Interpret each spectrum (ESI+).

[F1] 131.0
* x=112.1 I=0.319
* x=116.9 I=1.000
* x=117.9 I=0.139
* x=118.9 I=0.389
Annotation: Likely inorganic or metal-containing ion. (p = 0.65). Retention 655 s.

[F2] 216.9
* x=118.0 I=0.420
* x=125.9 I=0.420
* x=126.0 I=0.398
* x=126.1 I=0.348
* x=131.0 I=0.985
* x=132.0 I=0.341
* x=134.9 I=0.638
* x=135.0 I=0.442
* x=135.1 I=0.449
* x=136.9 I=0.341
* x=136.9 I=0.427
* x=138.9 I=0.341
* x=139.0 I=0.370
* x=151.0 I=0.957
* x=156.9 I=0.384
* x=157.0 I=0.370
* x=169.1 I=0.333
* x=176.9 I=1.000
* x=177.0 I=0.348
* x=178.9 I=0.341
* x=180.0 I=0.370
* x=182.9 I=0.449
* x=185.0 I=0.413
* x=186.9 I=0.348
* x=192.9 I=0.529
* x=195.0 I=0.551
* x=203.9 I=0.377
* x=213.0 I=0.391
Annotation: Likely inorganic or metal-containing ion. (p = 0.65). Retention 660 s.

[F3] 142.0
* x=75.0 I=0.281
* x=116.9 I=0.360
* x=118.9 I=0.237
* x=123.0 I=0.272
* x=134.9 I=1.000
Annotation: Likely inorganic or metal-containing ion. (p = 0.65). Retention 661 s.

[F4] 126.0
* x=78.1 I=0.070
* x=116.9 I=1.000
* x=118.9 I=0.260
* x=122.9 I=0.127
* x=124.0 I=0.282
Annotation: Likely inorganic or metal-containing ion. (p = 0.65). Retention 669 s.

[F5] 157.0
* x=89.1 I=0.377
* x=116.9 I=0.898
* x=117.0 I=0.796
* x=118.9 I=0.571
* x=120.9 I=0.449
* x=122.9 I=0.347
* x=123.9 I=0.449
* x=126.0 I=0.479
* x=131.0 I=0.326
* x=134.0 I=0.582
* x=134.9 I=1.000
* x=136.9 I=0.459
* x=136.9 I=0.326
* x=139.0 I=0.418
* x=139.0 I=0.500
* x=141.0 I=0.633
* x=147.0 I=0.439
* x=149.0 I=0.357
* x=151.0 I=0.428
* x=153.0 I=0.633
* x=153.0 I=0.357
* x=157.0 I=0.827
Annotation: Likely inorganic or metal-containing ion. (p = 0.65). Retention 699 s.

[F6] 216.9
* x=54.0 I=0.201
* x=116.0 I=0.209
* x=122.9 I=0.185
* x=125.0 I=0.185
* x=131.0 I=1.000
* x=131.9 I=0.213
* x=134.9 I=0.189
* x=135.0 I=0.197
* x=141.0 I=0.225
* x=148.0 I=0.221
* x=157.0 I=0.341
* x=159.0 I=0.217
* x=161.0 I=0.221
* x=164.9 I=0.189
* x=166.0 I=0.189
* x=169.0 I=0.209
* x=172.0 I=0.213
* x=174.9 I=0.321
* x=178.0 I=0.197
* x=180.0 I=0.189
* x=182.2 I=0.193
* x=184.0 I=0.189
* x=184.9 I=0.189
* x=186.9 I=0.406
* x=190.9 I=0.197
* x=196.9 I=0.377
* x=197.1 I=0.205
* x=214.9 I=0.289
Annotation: Likely inorganic or metal-containing ion. (p = 0.65). Retention 717 s.

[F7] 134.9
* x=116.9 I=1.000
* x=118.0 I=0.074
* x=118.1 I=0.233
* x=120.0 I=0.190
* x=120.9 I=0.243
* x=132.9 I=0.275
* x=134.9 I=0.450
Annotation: Likely inorganic or metal-containing ion. (p = 0.65). Retention 723 s.

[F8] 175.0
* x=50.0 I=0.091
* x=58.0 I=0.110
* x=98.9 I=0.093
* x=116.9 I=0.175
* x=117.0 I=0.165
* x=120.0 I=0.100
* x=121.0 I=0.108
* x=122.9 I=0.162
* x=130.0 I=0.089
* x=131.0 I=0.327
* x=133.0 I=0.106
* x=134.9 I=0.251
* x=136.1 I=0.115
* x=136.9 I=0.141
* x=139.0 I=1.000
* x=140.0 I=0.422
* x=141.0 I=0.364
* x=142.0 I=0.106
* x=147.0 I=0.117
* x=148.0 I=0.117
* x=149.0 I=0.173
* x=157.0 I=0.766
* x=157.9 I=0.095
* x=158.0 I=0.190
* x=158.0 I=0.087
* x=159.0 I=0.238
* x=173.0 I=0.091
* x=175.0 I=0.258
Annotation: Likely inorganic or metal-containing ion. (p = 0.65). Retention 725 s.

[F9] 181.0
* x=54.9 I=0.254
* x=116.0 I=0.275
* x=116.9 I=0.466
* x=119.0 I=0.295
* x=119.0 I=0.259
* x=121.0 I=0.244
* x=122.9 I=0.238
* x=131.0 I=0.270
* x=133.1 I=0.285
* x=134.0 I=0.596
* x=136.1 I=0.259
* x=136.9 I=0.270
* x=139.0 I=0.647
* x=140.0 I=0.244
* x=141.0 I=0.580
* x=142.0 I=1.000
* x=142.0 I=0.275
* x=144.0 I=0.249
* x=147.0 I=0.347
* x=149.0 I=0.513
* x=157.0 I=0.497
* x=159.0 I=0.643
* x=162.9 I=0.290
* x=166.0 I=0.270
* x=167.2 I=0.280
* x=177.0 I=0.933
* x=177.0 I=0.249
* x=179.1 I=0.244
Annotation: Likely inorganic or metal-containing ion. (p = 0.65). Retention 735 s.

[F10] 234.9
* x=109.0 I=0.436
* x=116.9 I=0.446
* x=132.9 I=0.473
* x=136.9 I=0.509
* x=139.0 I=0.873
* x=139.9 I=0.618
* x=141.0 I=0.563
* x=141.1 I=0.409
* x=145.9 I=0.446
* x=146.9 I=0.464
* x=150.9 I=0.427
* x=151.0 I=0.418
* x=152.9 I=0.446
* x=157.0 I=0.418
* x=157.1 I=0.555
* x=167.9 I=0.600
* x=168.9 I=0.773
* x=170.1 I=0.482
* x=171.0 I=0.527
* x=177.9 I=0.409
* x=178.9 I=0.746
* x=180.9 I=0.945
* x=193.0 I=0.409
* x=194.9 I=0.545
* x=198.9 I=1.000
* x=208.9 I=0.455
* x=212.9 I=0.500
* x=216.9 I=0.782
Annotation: Likely inorganic or metal-containing ion. (p = 0.65). Retention 744 s.

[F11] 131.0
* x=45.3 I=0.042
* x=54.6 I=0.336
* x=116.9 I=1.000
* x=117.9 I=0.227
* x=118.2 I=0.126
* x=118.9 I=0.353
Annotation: Likely inorganic or metal-containing ion. (p = 0.80). Retention 746 s.

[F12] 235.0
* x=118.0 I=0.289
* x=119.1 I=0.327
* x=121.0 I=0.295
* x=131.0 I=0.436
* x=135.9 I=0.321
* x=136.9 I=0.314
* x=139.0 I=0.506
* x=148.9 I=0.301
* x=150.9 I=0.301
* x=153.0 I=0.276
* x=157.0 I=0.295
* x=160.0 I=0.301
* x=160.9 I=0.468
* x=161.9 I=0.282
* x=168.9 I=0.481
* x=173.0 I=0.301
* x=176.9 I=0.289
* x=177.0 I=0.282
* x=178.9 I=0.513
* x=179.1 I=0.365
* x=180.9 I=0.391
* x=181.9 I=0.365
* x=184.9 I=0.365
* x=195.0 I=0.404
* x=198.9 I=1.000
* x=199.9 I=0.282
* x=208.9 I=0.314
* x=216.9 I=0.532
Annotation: Likely inorganic or metal-containing ion. (p = 0.65). Retention 748 s.

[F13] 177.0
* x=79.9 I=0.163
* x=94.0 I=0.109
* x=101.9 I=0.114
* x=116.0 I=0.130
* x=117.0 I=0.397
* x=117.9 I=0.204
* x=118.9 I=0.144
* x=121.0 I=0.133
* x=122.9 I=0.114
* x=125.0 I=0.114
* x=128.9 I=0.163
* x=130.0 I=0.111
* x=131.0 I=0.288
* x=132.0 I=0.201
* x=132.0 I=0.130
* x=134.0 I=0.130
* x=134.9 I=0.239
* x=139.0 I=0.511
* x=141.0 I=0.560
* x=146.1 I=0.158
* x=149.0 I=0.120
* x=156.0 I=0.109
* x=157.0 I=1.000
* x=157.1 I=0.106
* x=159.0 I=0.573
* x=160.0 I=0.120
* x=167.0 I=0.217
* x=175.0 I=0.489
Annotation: Likely inorganic or metal-containing ion. (p = 0.65). Retention 768 s.

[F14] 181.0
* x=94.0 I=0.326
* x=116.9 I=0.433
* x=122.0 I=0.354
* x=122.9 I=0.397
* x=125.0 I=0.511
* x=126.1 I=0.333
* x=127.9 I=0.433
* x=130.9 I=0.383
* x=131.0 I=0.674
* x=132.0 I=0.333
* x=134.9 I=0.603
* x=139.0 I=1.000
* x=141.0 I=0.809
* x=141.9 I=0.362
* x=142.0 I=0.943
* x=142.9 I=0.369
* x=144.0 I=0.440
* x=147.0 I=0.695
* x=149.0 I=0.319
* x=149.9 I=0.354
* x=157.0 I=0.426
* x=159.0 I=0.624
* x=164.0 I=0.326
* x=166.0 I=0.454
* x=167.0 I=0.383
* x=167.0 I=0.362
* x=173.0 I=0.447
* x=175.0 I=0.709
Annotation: Likely inorganic or metal-containing ion. (p = 0.65). Retention 786 s.

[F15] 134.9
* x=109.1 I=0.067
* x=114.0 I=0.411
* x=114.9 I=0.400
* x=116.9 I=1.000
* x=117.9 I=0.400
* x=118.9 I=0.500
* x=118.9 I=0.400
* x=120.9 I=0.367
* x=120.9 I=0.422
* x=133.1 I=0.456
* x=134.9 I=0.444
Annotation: Likely inorganic or metal-containing ion. (p = 0.65). Retention 790 s.

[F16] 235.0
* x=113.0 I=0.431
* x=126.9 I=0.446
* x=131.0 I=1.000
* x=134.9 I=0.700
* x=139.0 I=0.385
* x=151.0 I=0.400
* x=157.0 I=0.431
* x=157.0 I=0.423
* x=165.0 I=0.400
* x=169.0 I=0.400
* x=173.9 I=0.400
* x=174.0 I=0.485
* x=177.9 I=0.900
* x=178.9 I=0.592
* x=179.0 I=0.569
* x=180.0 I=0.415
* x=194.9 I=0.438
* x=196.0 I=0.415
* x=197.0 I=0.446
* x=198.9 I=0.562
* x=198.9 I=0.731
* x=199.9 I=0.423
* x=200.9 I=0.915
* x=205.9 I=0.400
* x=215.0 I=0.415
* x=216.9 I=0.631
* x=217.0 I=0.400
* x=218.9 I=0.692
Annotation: Likely inorganic or metal-containing ion. (p = 0.65). Retention 793 s.

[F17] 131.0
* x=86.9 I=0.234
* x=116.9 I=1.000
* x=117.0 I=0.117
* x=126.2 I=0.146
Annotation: Likely inorganic or metal-containing ion. (p = 0.65). Retention 811 s.

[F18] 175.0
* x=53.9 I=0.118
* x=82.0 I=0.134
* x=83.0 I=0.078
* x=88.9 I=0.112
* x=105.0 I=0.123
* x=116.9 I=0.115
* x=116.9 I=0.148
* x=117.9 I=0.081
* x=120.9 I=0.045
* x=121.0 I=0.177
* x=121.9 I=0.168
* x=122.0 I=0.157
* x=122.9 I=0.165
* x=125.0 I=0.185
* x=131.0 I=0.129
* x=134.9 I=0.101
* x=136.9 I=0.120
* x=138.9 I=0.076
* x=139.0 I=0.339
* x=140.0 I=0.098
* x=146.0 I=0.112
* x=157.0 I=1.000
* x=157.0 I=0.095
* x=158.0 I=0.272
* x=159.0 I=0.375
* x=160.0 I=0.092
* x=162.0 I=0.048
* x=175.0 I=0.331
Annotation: Likely inorganic or metal-containing ion. (p = 0.65). Retention 812 s.

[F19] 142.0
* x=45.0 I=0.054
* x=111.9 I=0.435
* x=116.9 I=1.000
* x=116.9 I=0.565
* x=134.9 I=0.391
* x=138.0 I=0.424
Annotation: Likely inorganic or metal-containing ion. (p = 0.65). Retention 814 s.

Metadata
Sample origin: Homo sapiens
Instrument: maXis
Preparation in this study: Sputum collected in liquid nitrogen dewar; extracted with ethyl acetate and methanol; 1 hour HPLC run on maXis QTOF.
Sample: clinical group: cystic fibrosis; method: maXis, HPLC 1 hour; material: sputum
Project: HPLC CF Sputa Ex v St May 2014 maxis
